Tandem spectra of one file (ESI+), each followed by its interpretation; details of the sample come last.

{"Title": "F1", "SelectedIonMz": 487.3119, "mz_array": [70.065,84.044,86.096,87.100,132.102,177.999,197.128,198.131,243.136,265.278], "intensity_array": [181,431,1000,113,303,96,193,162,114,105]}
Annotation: Best ion formula, uncertain: C23H43N4O7+. The spectrum may be mixed. RT = 122 s Energy setting: 50.
Assigned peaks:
  70.065 C4H8N+
  84.044 C4H6NO+
  86.096 C5H12N+
  132.102 C6H14NO2+
  197.128 C10H17N2O2+
  243.136 C14H17N3O+•

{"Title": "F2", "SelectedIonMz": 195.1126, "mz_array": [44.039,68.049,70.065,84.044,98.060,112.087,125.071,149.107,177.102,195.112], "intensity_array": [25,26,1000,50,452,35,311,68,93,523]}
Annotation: [M+H]+ of C10H14N2O2; a weak lead is O=C1C2CCCN2C(=O)C2CCCN12 or something close to it. Likely class: Carboxylic acids and derivatives. RT = 121 s Energy setting: 50.
Candidates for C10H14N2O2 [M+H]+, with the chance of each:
  O=C1C2CCCN2C(=O)C2CCCN12 0.57
  C=CCC1NC(=O)C2CCCN2C1=O 0.04
  something else 0.39
Assigned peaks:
  70.065 C4H8N+ (C6H7NO2 lost)
  84.044 C4H6NO+ (C6H9NO lost)
  98.060 C5H8NO+ (C5H7NO lost)
  125.071 C6H9N2O+ (C4H6O lost)
  149.107 C9H13N2+ (CH2O2 lost)
  177.102 C10H13N2O+ (H2O lost)
  195.112 precursor

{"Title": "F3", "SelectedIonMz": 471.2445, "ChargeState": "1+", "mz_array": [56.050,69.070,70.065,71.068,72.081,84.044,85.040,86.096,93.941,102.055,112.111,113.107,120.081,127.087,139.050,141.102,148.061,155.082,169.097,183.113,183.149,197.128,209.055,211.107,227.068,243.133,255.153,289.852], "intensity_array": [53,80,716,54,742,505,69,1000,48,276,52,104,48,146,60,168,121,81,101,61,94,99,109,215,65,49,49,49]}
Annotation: Ion C21H35N4O8+, likely [M+H]+ of C21H34N4O8; structure open. RT = 122 s Energy setting: 50.
Candidates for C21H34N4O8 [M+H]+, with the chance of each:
  CCC(C)C(NC(=O)C1CCC(=O)N1)C(=O)NC(C(=O)NC(CCC(=O)O)C(=O)O)C(C)C (in silico) 0.15
  CC(C)CC(NC(=O)C1CCC(=O)N1)C(=O)NC(C(=O)NC(CCC(=O)O)C(=O)O)C(C)C (in silico) 0.03
  something else 0.82
Assigned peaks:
  56.050 C3H6N+
  69.070 C5H9+
  70.065 C4H8N+
  72.081 C4H10N+
  84.044 C4H6NO+
  85.040 C3H5N2O+
  86.096 C5H12N+
  102.055 C4H8NO2+
  112.111 C7H14N+
  113.107 C6H13N2+
  120.081 C8H10N+
  127.087 C6H11N2O+
  139.050 C6H7N2O2+
  141.102 C7H13N2O+
  148.061 C5H10NO4+
  155.082 C7H11N2O2+
  169.097 C8H13N2O2+
  183.113 C9H15N2O2+
  183.149 C10H19N2O+
  197.128 C10H17N2O2+
  209.055 C9H9N2O4+
  211.107 C10H15N2O3+
  243.133 C11H19N2O4+

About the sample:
Organism or sample type: Escherichia coli
Mass spectrometer: Thermo Orbitrap Exploris 240
Sample: material: culture supernatant; strain: clinical isolate; time: 2 h; dose: 4x MIC
Study: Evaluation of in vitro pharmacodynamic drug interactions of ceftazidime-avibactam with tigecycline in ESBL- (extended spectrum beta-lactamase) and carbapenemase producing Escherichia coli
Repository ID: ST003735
